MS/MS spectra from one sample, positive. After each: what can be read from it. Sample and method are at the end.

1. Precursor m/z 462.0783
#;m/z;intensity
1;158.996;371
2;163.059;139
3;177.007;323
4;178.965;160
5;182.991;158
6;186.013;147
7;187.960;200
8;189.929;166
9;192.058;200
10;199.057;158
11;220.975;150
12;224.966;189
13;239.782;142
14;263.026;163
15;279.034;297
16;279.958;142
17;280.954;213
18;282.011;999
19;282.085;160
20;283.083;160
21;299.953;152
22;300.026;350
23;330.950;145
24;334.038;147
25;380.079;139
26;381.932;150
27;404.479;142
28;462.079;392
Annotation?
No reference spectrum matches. No confident formula. Precursor loses C6H10O5 to 300.026, C6H12O6 to 282.011. Retention 18 s.

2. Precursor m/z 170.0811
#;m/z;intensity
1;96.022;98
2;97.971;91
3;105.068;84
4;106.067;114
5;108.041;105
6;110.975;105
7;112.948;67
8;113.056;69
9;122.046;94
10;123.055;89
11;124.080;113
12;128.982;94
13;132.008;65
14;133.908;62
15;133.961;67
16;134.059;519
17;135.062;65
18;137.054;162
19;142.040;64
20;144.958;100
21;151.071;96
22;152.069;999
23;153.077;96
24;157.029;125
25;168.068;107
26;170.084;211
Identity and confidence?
Ion C8H12NO3+, likely [M+H]+ of C8H11NO3; structure open. Retention 24 s.
Peak formulas, by exact mass: 152.069: C8H10NO2+ (H2O lost); 134.059: C8H8NO+ (2 H2O lost); 106.067: C7H8N+ (CH2O2 + H2O lost)
Possible structures for C8H11NO3 [M+H]+ (probability): pyridoxine, Cc1ncc(CO)c(CO)c1O (0.32); 2,5-bis(hydroxymethyl)-4-methylpyridin-3-ol, Cc1c(CO)cnc(CO)c1O (0.05); Melanoxadin, CC(O)C(O)C=Cc1cocn1 (0.05); other (0.58)

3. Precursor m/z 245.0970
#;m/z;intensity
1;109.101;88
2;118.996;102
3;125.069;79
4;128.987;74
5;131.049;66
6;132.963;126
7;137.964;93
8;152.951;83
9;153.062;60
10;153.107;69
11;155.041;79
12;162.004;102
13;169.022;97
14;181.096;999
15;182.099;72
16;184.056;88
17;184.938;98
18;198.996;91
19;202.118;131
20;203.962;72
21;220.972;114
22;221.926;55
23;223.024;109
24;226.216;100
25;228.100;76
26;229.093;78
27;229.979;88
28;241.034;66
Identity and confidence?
Ion C10H17N2O3S+, likely [M+H]+ of C10H16N2O3S; structure open. A better scan would help confirm this. Retention 43 s.
Peak formulas, by exact mass: 181.096: C9H13N2O2+ (CH4OS lost); 131.049: C9H7O+ (CH10N2O2S lost); 125.069: C6H9N2O+ (C4H8O2S lost); 109.101: C8H13+ (C2H4N2O3S lost)
Possible structures for C10H16N2O3S [M+H]+ (probability): Cyclo(L-Pro-OMet), C[S+]([O-])CCC1NC(=O)C2CCCN2C1=O (0.17); CS(=O)CCN1CC(=O)N2CCCC2C1=O (0.03); other (0.80)

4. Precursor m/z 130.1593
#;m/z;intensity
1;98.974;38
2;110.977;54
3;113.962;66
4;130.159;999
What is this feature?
Best ion formula, uncertain: C8H20N+. Retention 98 s.

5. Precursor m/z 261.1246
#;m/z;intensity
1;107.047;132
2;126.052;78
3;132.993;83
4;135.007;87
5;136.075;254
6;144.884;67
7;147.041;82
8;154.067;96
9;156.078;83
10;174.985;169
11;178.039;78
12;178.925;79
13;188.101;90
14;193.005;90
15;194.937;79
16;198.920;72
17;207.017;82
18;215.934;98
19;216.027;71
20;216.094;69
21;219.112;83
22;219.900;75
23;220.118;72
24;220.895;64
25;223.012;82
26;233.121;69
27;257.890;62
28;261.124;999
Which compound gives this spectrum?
[M+H]+ of C14H16N2O3; a weak lead is cyclo(tyrosyl-prolyl), O=C1NC(Cc2ccc(O)cc2)C(=O)N2CCCC12 or something close to it. Retention 120 s.

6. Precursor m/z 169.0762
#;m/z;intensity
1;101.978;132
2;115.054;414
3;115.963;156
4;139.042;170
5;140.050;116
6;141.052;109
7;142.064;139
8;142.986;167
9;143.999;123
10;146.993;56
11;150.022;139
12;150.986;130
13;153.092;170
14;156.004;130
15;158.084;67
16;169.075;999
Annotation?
Ion C11H9N2+, likely [M+H]+ of C11H8N2; structure open. Retention 181 s.

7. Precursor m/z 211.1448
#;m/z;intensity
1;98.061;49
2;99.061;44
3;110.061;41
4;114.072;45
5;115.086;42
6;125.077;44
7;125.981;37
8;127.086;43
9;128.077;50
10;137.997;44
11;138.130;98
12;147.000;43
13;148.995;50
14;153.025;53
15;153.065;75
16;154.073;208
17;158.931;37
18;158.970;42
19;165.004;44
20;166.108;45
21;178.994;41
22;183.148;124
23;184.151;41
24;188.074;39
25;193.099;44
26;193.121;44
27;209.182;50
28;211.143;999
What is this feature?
[M+H]+ of C11H18N2O2; a weak lead is Cyclo(proline-leucine), CC(C)CC1NC(=O)C2CCCN2C1=O or something close to it. Retention 188 s.

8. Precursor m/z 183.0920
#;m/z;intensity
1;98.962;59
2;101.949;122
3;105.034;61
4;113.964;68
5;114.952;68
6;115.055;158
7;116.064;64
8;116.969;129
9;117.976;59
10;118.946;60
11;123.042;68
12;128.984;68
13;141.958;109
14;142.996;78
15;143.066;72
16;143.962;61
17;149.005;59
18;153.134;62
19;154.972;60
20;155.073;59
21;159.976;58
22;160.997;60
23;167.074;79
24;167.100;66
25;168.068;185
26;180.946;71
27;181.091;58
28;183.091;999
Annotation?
Ion formula C12H11N2+; adduct and structure open. A better scan would help confirm this. Retention 206 s.

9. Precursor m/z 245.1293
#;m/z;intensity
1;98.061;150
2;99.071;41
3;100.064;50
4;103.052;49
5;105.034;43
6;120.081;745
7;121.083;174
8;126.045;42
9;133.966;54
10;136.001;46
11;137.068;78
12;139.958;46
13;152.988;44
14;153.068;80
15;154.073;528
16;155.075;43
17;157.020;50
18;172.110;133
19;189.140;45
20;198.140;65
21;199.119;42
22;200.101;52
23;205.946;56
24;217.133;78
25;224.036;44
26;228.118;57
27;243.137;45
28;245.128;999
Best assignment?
Ion C14H17N2O2+, likely [M+H]+ of C14H16N2O2; structure open. Retention 227 s.
Peak formulas, by exact mass: 245.128: precursor; 217.133: C13H17N2O+ (CO lost); 189.140: C12H17N2+ (C2O2 lost); 172.110: C12H14N+ (C2H3NO2 lost); 153.068: C12H9+ (C2H8N2O2 lost); 120.081: C8H10N+ (C6H7NO2 lost); 105.034: C7H5O+ (C7H12N2O lost); 103.052: C8H7+ (C6H10N2O2 lost); 98.061: C5H8NO+ (C9H9NO lost)
Possible structures for C14H16N2O2 [M+H]+ (probability): cyclo(L-Phe-D-Pro), O=C1NC(Cc2ccccc2)C(=O)N2CCCC12 (0.24); other (0.76)

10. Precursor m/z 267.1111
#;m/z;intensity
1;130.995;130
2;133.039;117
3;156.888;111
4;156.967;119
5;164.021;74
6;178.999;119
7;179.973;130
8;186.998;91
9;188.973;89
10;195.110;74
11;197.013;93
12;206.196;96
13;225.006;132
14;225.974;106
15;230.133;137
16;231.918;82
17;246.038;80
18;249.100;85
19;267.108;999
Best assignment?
Ion formula C14H16N2NaO2+; adduct and structure open. Another ion of the same compound would help confirm this. Retention 227 s.

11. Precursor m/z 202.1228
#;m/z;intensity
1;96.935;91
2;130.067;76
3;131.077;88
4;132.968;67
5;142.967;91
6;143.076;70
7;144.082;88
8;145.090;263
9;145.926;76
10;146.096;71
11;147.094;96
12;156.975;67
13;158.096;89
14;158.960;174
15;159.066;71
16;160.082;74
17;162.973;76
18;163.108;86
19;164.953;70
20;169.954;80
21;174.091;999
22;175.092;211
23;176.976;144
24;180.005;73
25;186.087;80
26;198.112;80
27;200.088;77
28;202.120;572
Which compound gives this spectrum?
Ion C13H16NO+, likely [M+H]+ of C13H15NO; structure open. Retention 231 s.
Peak formulas, by exact mass: 202.120: precursor; 174.091: C11H12NO+ (C2H4 lost); 158.096: C11H12N+ (C2H4O lost); 144.082: C10H10N+ (C3H6O lost)
Possible structures for C13H15NO [M+H]+ (probability): 6-ethoxy-2,4-dimethylquinoline, CCOc1ccc2nc(C)cc(C)c2c1 (0.15); other (0.85)

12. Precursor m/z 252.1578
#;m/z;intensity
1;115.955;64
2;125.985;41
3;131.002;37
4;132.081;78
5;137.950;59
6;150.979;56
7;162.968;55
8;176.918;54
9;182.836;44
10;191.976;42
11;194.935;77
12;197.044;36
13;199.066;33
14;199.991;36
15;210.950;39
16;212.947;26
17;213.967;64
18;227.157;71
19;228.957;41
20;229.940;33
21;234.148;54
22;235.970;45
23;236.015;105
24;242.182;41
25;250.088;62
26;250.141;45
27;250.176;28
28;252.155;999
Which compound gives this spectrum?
Ion formula C12H23NNaO3+; adduct and structure open. Another ion of the same compound would help confirm this. Retention 329 s.

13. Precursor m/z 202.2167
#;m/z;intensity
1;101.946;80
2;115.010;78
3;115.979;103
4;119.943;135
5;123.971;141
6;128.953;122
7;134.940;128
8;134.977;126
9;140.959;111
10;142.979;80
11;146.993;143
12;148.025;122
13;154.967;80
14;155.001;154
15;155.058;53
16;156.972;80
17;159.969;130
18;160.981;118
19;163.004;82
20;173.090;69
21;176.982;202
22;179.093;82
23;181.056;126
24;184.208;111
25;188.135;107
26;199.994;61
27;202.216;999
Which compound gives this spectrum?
Best ion formula, uncertain: C12H28NO+. A better scan would help confirm this. Much of the strong signal is not assigned to this ion. Retention 357 s.

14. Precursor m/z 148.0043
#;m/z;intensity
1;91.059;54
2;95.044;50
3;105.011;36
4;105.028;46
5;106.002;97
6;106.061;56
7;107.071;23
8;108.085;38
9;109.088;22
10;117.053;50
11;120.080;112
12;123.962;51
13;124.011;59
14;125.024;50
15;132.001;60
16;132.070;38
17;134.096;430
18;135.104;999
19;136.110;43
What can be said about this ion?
Best ion formula, uncertain: C2H7NNaO3S+. Much of the strong signal is not assigned to this ion. Retention 424 s.

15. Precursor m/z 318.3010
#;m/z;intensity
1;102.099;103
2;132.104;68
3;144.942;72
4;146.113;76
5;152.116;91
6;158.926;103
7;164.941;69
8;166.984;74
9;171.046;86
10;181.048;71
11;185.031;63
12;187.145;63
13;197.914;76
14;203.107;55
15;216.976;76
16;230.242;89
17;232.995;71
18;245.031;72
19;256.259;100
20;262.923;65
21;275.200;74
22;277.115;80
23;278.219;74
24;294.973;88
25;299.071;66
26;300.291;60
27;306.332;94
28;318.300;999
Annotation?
Best ion formula, uncertain: C18H40NO3+. A better scan would help confirm this. Retention 428 s.

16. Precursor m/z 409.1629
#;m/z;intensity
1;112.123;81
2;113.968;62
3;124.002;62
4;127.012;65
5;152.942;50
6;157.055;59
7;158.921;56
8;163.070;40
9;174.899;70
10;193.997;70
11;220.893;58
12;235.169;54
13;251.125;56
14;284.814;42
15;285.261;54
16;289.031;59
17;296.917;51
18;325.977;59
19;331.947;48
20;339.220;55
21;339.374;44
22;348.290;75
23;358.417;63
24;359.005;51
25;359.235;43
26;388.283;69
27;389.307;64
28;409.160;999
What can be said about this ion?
Best ion formula, uncertain: C22H26NaO6+. Another ion of the same compound would help confirm this. Retention 432 s.

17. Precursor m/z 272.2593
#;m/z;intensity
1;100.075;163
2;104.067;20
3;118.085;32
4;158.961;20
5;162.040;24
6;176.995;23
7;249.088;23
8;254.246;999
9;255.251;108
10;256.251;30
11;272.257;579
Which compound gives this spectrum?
Ion C16H34NO2+, likely [M+H]+ of C16H33NO2; structure open. A better scan would help confirm this. Retention 435 s.
Peak formulas, by exact mass: 272.257: precursor; 254.246: C16H32NO+ (H2O lost); 100.075: C5H10NO+ (C11H24O lost)

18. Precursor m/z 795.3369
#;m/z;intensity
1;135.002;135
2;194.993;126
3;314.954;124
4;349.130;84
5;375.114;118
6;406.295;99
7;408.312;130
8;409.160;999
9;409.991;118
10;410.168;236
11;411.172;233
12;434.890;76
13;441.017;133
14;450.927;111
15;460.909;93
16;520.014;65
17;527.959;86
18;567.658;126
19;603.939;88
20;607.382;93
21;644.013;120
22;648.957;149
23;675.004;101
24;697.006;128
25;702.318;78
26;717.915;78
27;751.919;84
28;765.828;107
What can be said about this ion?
Best ion formula, uncertain: C44H52NaO12+. Another ion of the same compound would help confirm this. Retention 436 s.

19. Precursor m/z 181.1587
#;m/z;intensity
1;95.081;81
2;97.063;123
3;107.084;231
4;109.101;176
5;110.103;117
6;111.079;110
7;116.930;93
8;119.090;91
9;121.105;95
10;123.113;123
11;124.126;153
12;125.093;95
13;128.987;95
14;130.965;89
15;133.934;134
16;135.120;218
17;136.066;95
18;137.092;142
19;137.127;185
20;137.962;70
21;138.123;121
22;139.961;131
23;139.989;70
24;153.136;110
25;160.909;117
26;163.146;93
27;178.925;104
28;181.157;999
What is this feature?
Best ion formula, uncertain: C12H21O+. Retention 480 s.

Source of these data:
Organism or sample type: Streptococcus mitis
Mass spectrometer: maXis
Run details: material: biofilm extract
Project: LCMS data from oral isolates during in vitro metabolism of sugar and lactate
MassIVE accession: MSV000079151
